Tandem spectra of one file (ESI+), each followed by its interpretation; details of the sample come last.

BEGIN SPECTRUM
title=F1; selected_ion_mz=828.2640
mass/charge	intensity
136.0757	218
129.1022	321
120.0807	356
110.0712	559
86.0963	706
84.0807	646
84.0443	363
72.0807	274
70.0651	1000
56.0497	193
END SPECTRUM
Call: By mass alone: 136.0757 C8H10NO+, 129.1022 C6H13N2O+, 120.0807 C8H10N+, 110.0712 C5H8N3+, 86.0963 C5H12N+, 84.0807 C5H10N+, 84.0443 C4H6NO+, 72.0807 C4H10N+, 70.0651 C4H8N+, 56.0497 C3H6N+. Elutes at 4.9 min.

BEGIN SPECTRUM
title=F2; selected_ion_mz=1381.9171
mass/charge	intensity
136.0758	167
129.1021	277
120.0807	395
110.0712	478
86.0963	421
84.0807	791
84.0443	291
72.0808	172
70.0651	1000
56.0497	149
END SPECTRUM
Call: By mass alone: 136.0758 C8H10NO+, 129.1021 C6H13N2O+, 120.0807 C8H10N+, 110.0712 C5H8N3+, 86.0963 C5H12N+, 84.0807 C5H10N+, 84.0443 C4H6NO+, 72.0808 C4H10N+, 70.0651 C4H8N+, 56.0497 C3H6N+. Elutes at 4.9 min.

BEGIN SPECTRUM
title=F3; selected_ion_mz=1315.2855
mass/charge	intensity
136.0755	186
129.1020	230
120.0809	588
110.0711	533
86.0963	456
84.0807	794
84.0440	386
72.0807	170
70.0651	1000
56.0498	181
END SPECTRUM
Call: By mass alone: 136.0755 C8H10NO+, 129.1020 C6H13N2O+, 120.0809 C8H10N+, 110.0711 C5H8N3+, 86.0963 C5H12N+, 84.0807 C5H10N+, 84.0440 C4H6NO+, 72.0807 C4H10N+, 70.0651 C4H8N+, 56.0498 C3H6N+. Elutes at 4.9 min.

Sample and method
Organism: Mus musculus
MS platform: Q Exactive
Sample: extract: 70% methanol; material: ileum
Dataset: BAAT knockout mouse metabolome
